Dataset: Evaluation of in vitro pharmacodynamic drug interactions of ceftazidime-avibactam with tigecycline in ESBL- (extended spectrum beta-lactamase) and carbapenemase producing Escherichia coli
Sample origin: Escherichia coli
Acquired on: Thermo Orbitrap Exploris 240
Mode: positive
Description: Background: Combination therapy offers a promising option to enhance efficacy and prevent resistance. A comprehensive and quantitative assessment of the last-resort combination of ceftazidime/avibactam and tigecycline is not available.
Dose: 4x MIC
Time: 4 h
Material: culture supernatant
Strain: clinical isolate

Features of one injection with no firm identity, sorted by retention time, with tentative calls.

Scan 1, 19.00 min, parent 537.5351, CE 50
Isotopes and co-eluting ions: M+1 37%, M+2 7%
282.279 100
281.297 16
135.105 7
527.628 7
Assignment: Tentatively N-[2-(hexadecanoylamino)ethyl]hexadecanamide, CCCCCCCCCCCCCCCC(=O)NCCNC(=O)CCCCCCCCCCCCCCC or a related isomer (C34H68N2O2, [M+H]+). Likely class: Fatty Acyls. Confidence 0.51.
Fragment ions: 282.279 C18H36NO+
Possible structures for C34H68N2O2 [M+H]+ (probability): N-[2-(hexadecanoylamino)ethyl]hexadecanamide, CCCCCCCCCCCCCCCC(=O)NCCNC(=O)CCCCCCCCCCCCCCC (0.51); 2-hexyl-N-[2-(2-hexyldecanoylamino)ethyl]decanamide, CCCCCCCCC(CCCCCC)C(=O)NCCNC(=O)C(CCCCCC)CCCCCCCC (0.08); none of these (0.41)

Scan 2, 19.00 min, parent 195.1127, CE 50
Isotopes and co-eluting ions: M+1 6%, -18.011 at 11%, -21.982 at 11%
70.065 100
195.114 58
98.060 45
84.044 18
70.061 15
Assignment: Likely formula C10H14N2O2 ([M+H]+, ion C10H15N2O2+). Confidence 0.79.
Fragment ions: 70.065 C4H8N+ (C6H7NO2 lost); 84.044 C4H6NO+ (C6H9NO lost); 98.060 C5H8NO+ (C5H7NO lost); 195.114 C10H15N2O2+ (precursor)

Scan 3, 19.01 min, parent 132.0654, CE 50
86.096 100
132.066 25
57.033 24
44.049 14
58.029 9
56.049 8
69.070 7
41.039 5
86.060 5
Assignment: The ion is C5H10NO3+. Much of the strong signal is not assigned to this ion. The spectrum may be mixed.

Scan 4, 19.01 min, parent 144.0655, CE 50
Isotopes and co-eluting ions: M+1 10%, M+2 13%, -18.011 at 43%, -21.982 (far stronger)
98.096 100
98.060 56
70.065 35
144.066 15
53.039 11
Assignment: Likely formula C6H9NO3 ([M+H]+, ion C6H10NO3+). Confidence 0.73.
Fragment ions: 53.039 C4H5+ (C2H5NO3 lost); 70.065 C4H8N+ (C2H2O3 lost); 98.060 C5H8NO+ (CH2O2 lost); 144.066 C6H10NO3+ (precursor)
Possible structures for C6H9NO3 [M+H]+ (probability): 7-oxa-3-azabicyclo[4.1.0]heptane-2-carboxylic acid, O=C(O)C1NCCC2OC21 (0.15); O=C1CCCC(C(=O)O)N1 (0.07); 5-methyl-4-oxopyrrolidine-2-carboxylic acid, CC1NC(C(=O)O)CC1=O (0.05); none of these (0.73)

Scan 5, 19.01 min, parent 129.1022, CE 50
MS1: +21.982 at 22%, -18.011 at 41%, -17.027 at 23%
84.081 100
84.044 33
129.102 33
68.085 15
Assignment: Likely formula C6H12N2O ([M+H]+, ion C6H13N2O+). Likely class: Carboxylic acids and derivatives. Confidence 0.86.
Fragment ions: 84.044 C4H6NO+ (C2H7N lost); 84.081 C5H10N+ (CH3NO lost); 129.102 C6H13N2O+ (precursor)
Possible structures for C6H12N2O [M+H]+ (probability): NC1CCCCNC1=O (0.18); none of these (0.82)

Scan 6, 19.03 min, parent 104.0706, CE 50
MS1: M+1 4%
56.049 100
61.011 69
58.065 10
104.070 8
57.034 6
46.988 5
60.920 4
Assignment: Likely formula C4H9NO2 ([M+H]+, ion C4H10NO2+). Confidence 0.85.
Fragment ions: 56.049 C3H6N+ (CH4O2 lost); 57.034 C3H5O+ (CH5NO lost); 58.065 C3H8N+ (CH2O2 lost); 104.070 C4H10NO2+ (precursor)
Possible structures for C4H9NO2 [M+H]+ (probability): (3-aminooxetan-3-yl)methanol, NC1(CO)COC1 (0.11); none of these (0.89)

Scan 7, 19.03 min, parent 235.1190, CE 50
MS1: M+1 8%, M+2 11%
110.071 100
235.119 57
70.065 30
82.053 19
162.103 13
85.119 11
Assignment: [M+H]+ of C11H14N4O2, probably Cyclo(his-pro), O=C1C(Cc2cnc[nH]2)N=C(O)C2CCCN12. Likely class: Carboxylic acids and derivatives. Confidence 0.85.
Fragment ions: 70.065 C4H8N+ pyrrolinium (proline/pyrrolidine immonium); 110.071 C5H8N3+ histidine immonium; 162.103 C9H12N3+ (C2H3NO2 lost); 235.119 C11H15N4O2+ (precursor)
Possible structures for C11H14N4O2 [M+H]+ (probability): Cyclo(his-pro), O=C1C(Cc2cnc[nH]2)N=C(O)C2CCCN12 (0.85); none of these (0.15)

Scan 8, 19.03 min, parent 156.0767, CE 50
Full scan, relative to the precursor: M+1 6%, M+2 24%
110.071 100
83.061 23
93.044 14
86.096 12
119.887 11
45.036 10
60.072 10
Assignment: Tentatively histidine, NC(Cc1c[nH]cn1)C(=O)O (C6H9N3O2, [M+H]+). Likely class: Carboxylic acids and derivatives. Confidence 0.70.
Fragment ions: 83.061 C4H7N2+ (C2H3NO2 lost); 93.044 C5H5N2+ (CH5NO2 lost); 110.071 C5H8N3+ (CH2O2 lost)
Possible structures for C6H9N3O2 [M+H]+ (probability): histidine, NC(Cc1c[nH]cn1)C(=O)O (0.70); [2-amino-2-(1H-imidazol-5-yl)ethyl] formate, NC(COC=O)c1cnc[nH]1 (0.05); none of these (0.25)

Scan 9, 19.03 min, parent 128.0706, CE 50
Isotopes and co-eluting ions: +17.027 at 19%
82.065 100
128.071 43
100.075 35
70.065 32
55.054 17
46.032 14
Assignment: Likely formula C6H9NO2 ([M+H]+, ion C6H10NO2+). Confidence 0.84.
Fragment ions: 55.054 C4H7+ (C2H3NO2 lost); 70.065 C4H8N+ (C2H2O2 lost); 82.065 C5H8N+ (CH2O2 lost); 100.075 C5H10NO+ (CO lost); 128.071 C6H10NO2+ (precursor)

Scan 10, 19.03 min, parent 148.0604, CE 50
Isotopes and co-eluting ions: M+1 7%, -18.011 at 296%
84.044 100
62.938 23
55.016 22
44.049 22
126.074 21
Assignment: Likely formula C5H9NO4 ([M+H]+, ion C5H10NO4+). Confidence 0.81.
Fragment ions: 44.049 C2H6N+ (C3H4O4 lost); 84.044 C4H6NO+ (CH2O2 + H2O lost)
Possible structures for C5H9NO4 [M+H]+ (probability): glutamic acid, NC(CCC(=O)O)C(=O)O (0.43); 4-Hydroxyglutamate semialdehyde, NC(CC(O)C=O)C(=O)O (0.08); none of these (0.49)

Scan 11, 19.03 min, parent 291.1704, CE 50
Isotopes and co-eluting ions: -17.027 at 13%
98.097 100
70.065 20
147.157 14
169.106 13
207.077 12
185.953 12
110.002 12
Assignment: Tentatively ethyl piperidinoacetylaminobenzoate, CCOC(=O)c1ccc(NC(=O)CN2CCCCC2)cc1 (C16H22N2O3, [M+H]+). Confidence 0.57.
Fragment ions: 70.065 C4H8N+; 98.097 C6H12N+ (C10H11NO3 lost); 207.077 C10H11N2O3+ (C6H12 lost)
Possible structures for C16H22N2O3 [M+H]+ (probability): ethyl piperidinoacetylaminobenzoate, CCOC(=O)c1ccc(NC(=O)CN2CCCCC2)cc1 (0.57); none of these (0.43)

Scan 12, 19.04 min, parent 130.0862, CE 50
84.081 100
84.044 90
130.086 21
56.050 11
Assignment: Tentatively Pipecolic acid, O=C(O)C1CCCCN1 (C6H11NO2, [M+H]+). Likely class: Carboxylic acids and derivatives. Confidence 0.70. The spectrum may be mixed.
Fragment ions: 56.050 C3H6N+ (C3H6O2 lost); 84.044 C4H6NO+ (C2H6O lost); 84.081 C5H10N+ (CH2O2 lost); 130.086 C6H12NO2+ (precursor)
Possible structures for C6H11NO2 [M+H]+ (probability): Pipecolic acid, O=C(O)C1CCCCN1 (0.70); none of these (0.30)

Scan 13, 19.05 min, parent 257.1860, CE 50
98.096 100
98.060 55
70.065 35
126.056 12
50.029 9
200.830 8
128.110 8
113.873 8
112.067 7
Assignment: Best ion formula, uncertain: C13H25N2O3+. Confidence 0.83. The spectrum may be mixed.
Fragment ions: 70.065 C4H8N+ (C9H17NO3 lost); 98.060 C5H8NO+ (C8H17NO2 lost); 98.096 C6H12N+ (C7H13NO3 lost)

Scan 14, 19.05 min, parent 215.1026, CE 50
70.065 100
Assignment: Likely formula C9H14N2O4 ([M+H]+, ion C9H15N2O4+). Likely class: Carboxylic acids and derivatives. Confidence 0.88. The spectrum may be mixed.
Fragment ions: 70.065 C4H8N+ (C5H7NO4 lost)

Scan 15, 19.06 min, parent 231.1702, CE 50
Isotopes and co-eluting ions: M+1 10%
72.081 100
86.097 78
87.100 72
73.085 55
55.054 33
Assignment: Likely formula C11H22N2O3 ([M+H]+, ion C11H23N2O3+). Confidence 1.00.
Fragment ions: 55.054 C4H7+ (C7H16N2O3 lost); 72.081 C4H10N+ (C7H13NO3 lost); 86.097 C5H12N+ (C6H11NO3 lost)
Possible structures for C11H22N2O3 [M+H]+ (probability): Valylleucine, CC(C)CC(NC(=O)C(N)C(C)C)C(=O)O (0.13); ValylIsoleucine, CCC(C)C(NC(=O)C(N)C(C)C)C(=O)O (0.09); none of these (0.78)

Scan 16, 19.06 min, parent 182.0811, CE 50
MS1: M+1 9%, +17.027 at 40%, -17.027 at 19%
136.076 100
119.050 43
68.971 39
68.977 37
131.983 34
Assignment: Likely formula C9H11NO3 ([M+H]+, ion C9H12NO3+).

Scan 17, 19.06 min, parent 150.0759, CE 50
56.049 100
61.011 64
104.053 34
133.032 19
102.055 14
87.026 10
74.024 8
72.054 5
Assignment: Likely formula C5H11NO4 ([M+H]+, ion C5H12NO4+). Much of the strong signal is not assigned to this ion. The spectrum may be mixed.

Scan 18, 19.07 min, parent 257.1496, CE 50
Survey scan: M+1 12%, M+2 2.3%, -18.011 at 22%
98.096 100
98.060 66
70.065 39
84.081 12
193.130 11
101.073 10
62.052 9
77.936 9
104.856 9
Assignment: Likely formula C12H20N2O4 ([M+H]+, ion C12H21N2O4+). Likely class: Carboxylic acids and derivatives. Confidence 0.74.
Fragment ions: 70.065 C4H8N+ (C8H13NO4 lost); 84.081 C5H10N+ (C7H11NO4 lost); 98.060 C5H8NO+ (C7H13NO3 lost); 98.096 C6H12N+ (C6H9NO4 lost)
Possible structures for C12H20N2O4 [M+H]+ (probability): CCC(C)C(NC(=O)CN1CCCC1=O)C(=O)O (0.10); CC(C)CC(NC(=O)C1CCCN1C=O)C(=O)O (in silico) (0.06); CCC(C)C(NC(=O)C1CCCN1C=O)C(=O)O (in silico) (0.05); CC(C)CC(NC(=O)CN1CCCC1=O)C(=O)O (0.03); none of these (0.76)

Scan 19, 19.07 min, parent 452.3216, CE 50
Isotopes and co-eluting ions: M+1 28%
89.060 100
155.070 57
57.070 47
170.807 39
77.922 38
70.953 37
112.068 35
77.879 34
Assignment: Tentatively Bis[2-(2-butoxyethoxy)ethyl] hexandioate, CCCCOCCOCCOC(=O)CCCCC(=O)OCCOCCOCCCC or a related isomer (C22H42O8, [M+NH4]+). A better scan would help confirm this. Confidence 0.60.
Fragment ions: 57.070 C4H9+; 89.060 C4H9O2+; 155.070 C8H11O3+
Possible structures for C22H42O8 [M+NH4]+ (probability): CCCCCCCCCCCC(=O)OCC(O)C1OCC(OCCO)C1OCCO (0.30); Bis[2-(2-butoxyethoxy)ethyl] hexandioate, CCCCOCCOCCOC(=O)CCCCC(=O)OCCOCCOCCCC (0.15); CCCCOC(C)OC(C)OC(=O)C(CCCC(=O)O)C(C)OC(C)OCCCC (0.03); bis[2-(2-butoxyethoxy)ethyl] 2,3-dimethylbutanedioate, CCCCOCCOCCOC(=O)C(C)C(C)C(=O)OCCOCCOCCCC (0.03); bis[2-(2-butoxyethoxy)ethyl] 2-ethylbutanedioate, CCCCOCCOCCOC(=O)CC(CC)C(=O)OCCOCCOCCCC (0.03); none of these (0.46)
